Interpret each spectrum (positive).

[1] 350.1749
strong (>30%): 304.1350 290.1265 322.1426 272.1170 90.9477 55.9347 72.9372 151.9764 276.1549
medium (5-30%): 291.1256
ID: Likely iron adduct ion: FeC15H34O5+. A better scan would help confirm this. Confidence 0.82. tR 15.1 min.

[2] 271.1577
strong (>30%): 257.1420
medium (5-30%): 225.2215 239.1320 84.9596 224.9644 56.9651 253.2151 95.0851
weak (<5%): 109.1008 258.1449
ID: Losses from the precursor: CH4O to 239.1320. Formula: undetermined. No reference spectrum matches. tR 15.1 min.

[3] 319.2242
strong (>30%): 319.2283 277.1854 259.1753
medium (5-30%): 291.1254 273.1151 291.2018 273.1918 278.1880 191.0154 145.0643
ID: Formula: undetermined. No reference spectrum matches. tR 15.1 min.

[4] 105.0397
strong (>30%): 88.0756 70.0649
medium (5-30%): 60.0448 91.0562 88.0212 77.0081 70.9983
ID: Formula: undetermined. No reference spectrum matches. tR 15.1 min.

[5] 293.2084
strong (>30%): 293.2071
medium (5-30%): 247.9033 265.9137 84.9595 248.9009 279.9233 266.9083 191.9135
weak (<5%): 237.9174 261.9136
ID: Likely inorganic or metal-containing ion. Confidence 0.80. tR 15.1 min.

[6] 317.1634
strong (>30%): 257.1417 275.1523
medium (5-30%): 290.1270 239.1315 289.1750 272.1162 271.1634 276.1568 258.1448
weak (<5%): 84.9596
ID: Losses from the precursor: C2H2O to 275.1523, C2H4O2 to 257.1417. Formula: undetermined. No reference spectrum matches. tR 15.1 min.

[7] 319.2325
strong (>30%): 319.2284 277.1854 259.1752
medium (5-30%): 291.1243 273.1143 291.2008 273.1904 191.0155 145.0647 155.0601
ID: Losses from the precursor: C2H4 to 291.2008, C3H6 to 277.1854, C2H6O to 273.1904. Formula: undetermined. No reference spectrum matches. tR 15.1 min.

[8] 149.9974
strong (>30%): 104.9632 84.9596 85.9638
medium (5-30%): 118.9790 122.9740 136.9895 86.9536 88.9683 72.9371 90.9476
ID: Likely inorganic or metal-containing ion. Confidence 0.80. tR 15.1 min.

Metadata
Organism: Mus musculus
Acquired on: Q Exactive HF
Material: pancreatic islets
Dataset: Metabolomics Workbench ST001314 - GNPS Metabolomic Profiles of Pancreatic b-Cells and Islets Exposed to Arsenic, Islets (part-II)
